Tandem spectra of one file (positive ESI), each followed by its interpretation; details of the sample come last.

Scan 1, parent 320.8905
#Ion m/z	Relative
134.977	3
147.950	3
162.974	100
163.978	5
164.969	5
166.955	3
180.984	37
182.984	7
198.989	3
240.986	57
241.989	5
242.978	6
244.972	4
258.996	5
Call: Likely inorganic or metal-containing ion. Retention 0.7 min.

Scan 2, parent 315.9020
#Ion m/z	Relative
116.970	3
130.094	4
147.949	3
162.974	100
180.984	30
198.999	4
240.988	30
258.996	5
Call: Likely inorganic or metal-containing ion. Retention 0.9 min.

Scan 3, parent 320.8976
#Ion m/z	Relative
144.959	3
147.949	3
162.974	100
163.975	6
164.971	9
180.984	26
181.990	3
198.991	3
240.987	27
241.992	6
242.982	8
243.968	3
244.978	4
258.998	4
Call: Likely inorganic or metal-containing ion. Retention 1.0 min.

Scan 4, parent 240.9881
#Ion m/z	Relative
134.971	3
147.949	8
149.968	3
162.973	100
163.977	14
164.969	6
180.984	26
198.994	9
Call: Likely inorganic or metal-containing ion. Retention 2.1 min.

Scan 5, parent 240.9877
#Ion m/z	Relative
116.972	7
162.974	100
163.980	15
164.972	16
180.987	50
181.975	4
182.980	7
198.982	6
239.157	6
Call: Likely inorganic or metal-containing ion. Retention 2.6 min.

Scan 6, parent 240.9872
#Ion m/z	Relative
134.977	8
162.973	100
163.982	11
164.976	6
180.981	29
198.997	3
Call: Likely inorganic or metal-containing ion. Retention 3.1 min.

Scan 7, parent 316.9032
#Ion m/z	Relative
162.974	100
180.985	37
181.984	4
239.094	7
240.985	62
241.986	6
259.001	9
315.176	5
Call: Likely inorganic or metal-containing ion. Retention 3.3 min.

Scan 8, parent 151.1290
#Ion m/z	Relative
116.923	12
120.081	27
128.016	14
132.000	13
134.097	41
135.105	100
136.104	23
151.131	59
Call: Not annotated. Retention 5.8 min.

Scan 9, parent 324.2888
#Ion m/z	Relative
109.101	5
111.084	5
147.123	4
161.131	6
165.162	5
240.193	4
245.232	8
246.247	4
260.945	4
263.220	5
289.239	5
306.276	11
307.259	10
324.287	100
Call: Ion formula C20H38NO2+; adduct and structure open. Retention 6.4 min.

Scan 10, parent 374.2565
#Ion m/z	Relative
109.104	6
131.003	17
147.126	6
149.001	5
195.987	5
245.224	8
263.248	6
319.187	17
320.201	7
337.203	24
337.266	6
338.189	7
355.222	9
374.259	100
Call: Small ions: 147.126 C5H15N4O+. Retention 7.0 min.

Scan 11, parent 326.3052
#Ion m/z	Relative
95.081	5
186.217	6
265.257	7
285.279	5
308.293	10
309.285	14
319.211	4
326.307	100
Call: Ion formula C20H40NO2+; adduct and structure open. Retention 7.0 min.

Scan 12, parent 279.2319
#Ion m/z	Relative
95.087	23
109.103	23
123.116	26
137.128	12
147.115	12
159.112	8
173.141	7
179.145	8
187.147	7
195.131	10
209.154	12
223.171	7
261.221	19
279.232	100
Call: Ion formula C18H31O2+; adduct and structure open. Retention 7.1 min.

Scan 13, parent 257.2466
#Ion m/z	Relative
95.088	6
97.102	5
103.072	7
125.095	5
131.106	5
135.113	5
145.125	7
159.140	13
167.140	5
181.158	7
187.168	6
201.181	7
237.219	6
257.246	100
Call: Ion formula probably C16H33O2+. Retention 7.9 min.

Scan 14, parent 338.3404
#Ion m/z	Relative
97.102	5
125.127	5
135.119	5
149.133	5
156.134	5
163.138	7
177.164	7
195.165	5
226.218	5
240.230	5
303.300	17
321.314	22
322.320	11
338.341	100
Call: Likely the lipid FA 22:1 amide (C22H43NO, [M+H]+). Retention 8.8 min.
Annotated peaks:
  97.102 = C7H13+
  149.133 = C11H17+
  177.164 = C13H21+
  226.218 = C14H28NO+
  240.230 = C15H30NO+ (loss of C7H14)
  321.314 = C22H41O+ (loss of NH3)
  338.341 = C22H44NO+ (precursor)

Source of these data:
Species named by the depositors: Fungi
Acquired on: maXis
Study design: A collection of fungal isolates from varied environments profiled by LC-MS on a maXis instrument for the GNPS platform.
Method: maXis
Dataset: Fungi Collection
Repository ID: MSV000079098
